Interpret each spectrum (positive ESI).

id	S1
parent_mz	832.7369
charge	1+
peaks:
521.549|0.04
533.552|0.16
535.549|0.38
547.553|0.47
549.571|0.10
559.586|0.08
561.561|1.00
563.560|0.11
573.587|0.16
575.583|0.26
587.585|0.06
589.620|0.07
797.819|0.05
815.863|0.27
Tentative composition C52H98NO6+. Observed at 1629 s.

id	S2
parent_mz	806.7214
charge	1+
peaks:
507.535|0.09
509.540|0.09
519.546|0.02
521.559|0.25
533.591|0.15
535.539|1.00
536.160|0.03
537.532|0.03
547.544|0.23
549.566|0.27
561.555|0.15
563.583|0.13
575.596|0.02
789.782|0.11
Tentative composition C50H96NO6+. A better scan would help confirm this. Observed at 1625 s.

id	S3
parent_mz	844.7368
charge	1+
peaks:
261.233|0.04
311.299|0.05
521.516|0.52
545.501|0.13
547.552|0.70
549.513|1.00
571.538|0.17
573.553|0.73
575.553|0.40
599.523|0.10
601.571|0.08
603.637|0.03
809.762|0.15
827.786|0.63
Tentative composition C53H98NO6+. A better scan would help confirm this. Observed at 1625 s.

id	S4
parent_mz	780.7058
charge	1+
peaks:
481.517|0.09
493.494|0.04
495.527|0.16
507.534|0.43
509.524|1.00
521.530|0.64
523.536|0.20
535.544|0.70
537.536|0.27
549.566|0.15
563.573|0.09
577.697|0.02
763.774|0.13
Composition C48H94NO6+; not identified further. A better scan would help confirm this. Observed at 1622 s.

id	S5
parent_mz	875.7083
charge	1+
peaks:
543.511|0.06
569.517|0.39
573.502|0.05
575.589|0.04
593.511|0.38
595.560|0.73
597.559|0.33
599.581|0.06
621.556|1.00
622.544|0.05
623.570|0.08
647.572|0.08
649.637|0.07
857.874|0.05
Tentative composition C55H96NaO6+. Observed at 1623 s.
Peak formulas, by exact mass: 543.511 C35H68NaO2+; 621.556 C41H74NaO2+; 647.572 C43H76NaO2+

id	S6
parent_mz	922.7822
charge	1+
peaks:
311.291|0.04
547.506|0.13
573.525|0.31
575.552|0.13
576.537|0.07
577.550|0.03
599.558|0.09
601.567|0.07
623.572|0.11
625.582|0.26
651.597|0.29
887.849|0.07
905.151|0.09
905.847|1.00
Tentative composition C59H104NO6+. Observed at 1630 s.

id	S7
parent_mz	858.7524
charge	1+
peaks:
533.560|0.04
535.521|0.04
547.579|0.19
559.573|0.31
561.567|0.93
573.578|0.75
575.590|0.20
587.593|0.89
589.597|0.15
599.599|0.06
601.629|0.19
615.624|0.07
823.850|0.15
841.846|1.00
Tentative composition C54H100NO6+. A better scan would help confirm this. Observed at 1627 s.

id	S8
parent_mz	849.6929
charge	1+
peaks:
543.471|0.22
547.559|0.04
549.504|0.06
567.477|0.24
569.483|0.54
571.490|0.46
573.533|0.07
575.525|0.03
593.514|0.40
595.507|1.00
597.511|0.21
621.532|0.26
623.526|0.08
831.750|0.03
Composition C53H94NaO6+; not identified further. A better scan would help confirm this. Observed at 1624 s.

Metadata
Sample origin: Homo sapiens
Mass spectrometer: LTQ Orbitrap Velos
Method: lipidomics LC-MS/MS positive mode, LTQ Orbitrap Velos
Treatment: mock infection (no virus)
Extract: chloroform/methanol lipid phase (MPLEx)
Time: 72 h
Material: hepatocarcinoma cell line cells
Data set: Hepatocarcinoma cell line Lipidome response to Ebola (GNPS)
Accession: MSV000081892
